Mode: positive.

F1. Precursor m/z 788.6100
133.086,100.0 "C6H13O3+"; 177.112,32.2 "C8H17O4+"; 117.091,13.7 "C6H13O2+"; 97.101,7.6 "C7H13+"; 111.117,5.9 "C8H15+"; 131.071,5.8 "C6H11O3+"; 221.139,5.2 "C10H21O5+"; 313.310,5.1 "C20H41O2+"; 175.097,3.8; 269.285,3.2
Tentatively CCCCCCCCCCCCCCCCOCCOCCOCCOCCOCCOCCOCCOCCOCCOCCOCCOCCO or a related isomer (C40H82O13, [M+NH4]+). Likely class: Organooxygen compounds. Observed at 9.6 min.
Ranked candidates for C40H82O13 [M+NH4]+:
  58% CCCCCCCCCCCCCCCCOCCOCCOCCOCCOCCOCCOCCOCCOCCOCCOCCOCCO
  4% CCCCCCCCC(CCCCCC)COCCOCCOCCOCCOCCOCCOCCOCCOCCOCCOCCOCCO
  38% something else

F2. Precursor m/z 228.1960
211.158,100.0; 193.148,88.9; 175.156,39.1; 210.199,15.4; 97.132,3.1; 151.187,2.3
Composition C13H26NO2+; not identified further. This scan alone may not settle the call. Observed at 9.7 min.

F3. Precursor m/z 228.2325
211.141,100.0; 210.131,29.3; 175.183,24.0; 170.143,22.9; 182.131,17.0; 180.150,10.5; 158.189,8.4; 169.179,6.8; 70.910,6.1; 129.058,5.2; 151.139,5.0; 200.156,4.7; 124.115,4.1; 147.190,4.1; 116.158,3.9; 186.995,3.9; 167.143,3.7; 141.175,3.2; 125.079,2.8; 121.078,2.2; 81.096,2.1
Ion formula probably C14H30NO+. Observed at 10.1 min.

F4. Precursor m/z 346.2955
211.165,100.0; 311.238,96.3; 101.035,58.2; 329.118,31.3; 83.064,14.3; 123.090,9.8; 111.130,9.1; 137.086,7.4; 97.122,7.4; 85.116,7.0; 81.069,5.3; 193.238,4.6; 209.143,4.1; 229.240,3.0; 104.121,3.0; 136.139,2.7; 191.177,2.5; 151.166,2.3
Ion formula probably C19H40NO4+. This scan alone may not settle the call. Some main peaks are unassigned, so the spectrum may be mixed. Observed at 10.1 min.

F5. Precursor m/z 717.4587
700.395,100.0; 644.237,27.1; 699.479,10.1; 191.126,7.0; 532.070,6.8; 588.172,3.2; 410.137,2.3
Ion formula probably C42H61N4O6+. This scan alone may not settle the call. Some main peaks are unassigned, so the spectrum may be mixed. Observed at 10.6 min.

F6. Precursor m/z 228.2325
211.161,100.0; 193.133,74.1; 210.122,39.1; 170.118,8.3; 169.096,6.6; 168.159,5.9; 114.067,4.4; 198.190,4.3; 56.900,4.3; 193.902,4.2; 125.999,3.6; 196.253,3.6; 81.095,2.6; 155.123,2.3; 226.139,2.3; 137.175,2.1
Ion formula probably C14H30NO+. This scan alone may not settle the call. Some main peaks are unassigned, so the spectrum may be mixed. Observed at 10.5 min.

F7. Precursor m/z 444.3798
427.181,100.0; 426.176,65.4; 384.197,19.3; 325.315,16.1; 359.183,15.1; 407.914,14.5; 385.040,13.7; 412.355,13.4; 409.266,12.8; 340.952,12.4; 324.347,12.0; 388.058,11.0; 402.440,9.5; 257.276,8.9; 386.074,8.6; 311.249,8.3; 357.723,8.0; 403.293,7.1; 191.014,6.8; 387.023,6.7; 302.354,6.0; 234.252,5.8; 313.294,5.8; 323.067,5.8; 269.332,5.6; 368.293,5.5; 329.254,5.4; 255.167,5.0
Likely siloxane background ion. This scan alone may not settle the call. Observed at 10.2 min.

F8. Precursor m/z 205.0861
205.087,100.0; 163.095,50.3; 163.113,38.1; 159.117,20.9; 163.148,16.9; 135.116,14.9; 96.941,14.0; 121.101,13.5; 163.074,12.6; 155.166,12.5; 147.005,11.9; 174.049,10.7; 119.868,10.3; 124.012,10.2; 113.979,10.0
Ion formula probably C12H13O3+. This scan alone may not settle the call. Observed at 9.8 min.

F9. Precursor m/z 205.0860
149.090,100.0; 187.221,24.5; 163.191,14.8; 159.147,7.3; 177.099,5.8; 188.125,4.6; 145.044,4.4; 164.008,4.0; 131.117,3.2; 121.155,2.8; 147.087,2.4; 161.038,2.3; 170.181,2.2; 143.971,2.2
Ion formula probably C12H13O3+. This scan alone may not settle the call. Some main peaks are unassigned, so the spectrum may be mixed. Observed at 10.3 min.

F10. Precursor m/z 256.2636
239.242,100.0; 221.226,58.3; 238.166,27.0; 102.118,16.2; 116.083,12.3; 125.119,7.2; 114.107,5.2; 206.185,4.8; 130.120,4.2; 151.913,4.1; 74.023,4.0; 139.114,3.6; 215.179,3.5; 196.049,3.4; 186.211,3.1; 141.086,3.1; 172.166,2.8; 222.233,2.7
Ion formula probably C16H34NO+. Observed at 10.0 min.

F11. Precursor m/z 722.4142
722.415,100.0 "C42H57N3NaO6+ (precursor)"; 532.279,61.0; 213.126,22.2 "C13H18NaO+"; 191.144,2.9 "C13H19O+"; 533.281,2.3
Tentatively Antioxidant TH-1790, Cc1cc(C(C)(C)C)c(O)c(C)c1Cn1c(=O)n(Cc2c(C)cc(C(C)(C)C)c(O)c2C)c(=O)n(Cc2c(C)cc(C(C)(C)C)c(O)c2C)c1=O (C42H57N3O6, [M+Na]+). Likely class: Benzene and substituted derivatives. Observed at 10.6 min.
Ranked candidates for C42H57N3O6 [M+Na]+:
  57% Antioxidant TH-1790, Cc1cc(C(C)(C)C)c(O)c(C)c1Cn1c(=O)n(Cc2c(C)cc(C(C)(C)C)c(O)c2C)c(=O)n(Cc2c(C)cc(C(C)(C)C)c(O)c2C)c1=O
  4% CCc1cc(Cn2c(=O)n(Cc3cc(CC)c(O)c(C(C)(C)C)c3)c(=O)n(Cc3cc(CC)c(O)c(C(C)(C)C)c3)c2=O)cc(C(C)(C)C)c1O
  4% CC(C)c1cc(Cn2c(=O)n(Cc3cc(C(C)C)c(O)c(C(C)C)c3)c(=O)n(Cc3cc(C(C)C)c(O)c(C(C)C)c3)c2=O)cc(C(C)C)c1O
  35% something else

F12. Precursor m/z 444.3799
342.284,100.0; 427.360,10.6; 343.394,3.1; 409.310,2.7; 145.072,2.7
Ion formula probably C24H50N3O4+. This scan alone may not settle the call. Some main peaks are unassigned, so the spectrum may be mixed. Observed at 9.8 min.

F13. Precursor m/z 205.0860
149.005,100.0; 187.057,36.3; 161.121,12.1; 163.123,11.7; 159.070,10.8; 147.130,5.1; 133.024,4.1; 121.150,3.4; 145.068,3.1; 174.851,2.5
Ion formula probably C12H13O3+. Possibly formed in the source. Some main peaks are unassigned, so the spectrum may be mixed. Observed at 10.7 min.

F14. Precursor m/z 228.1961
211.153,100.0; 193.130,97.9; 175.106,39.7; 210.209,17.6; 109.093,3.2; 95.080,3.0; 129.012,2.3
Composition C13H26NO2+; not identified further. Some main peaks are unassigned, so the spectrum may be mixed. Observed at 10.2 min.

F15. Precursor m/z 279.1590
149.024,100.0 "C8H5O3+"; 279.157,4.8 "C16H23O4+ (precursor)"
Likely formula C16H22O4 ([M+H]+, ion C16H23O4+). Likely class: Benzene and substituted derivatives. Observed at 9.5 min.
Ranked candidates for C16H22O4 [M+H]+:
  30% Dibutyl phthalate, CCCCOC(=O)c1ccccc1C(=O)OCCCC
  6% Octyl hydrogen phthalate, CCCCCCCCOC(=O)c1ccccc1C(=O)O
  5% Diisobutyl phthalate, CC(C)COC(=O)c1ccccc1C(=O)OCC(C)C
  59% something else

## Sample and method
Acquired on: LTQ Velos ETD
Run type: pooled QC
Method: lipidomics LC-MS/MS positive mode
Data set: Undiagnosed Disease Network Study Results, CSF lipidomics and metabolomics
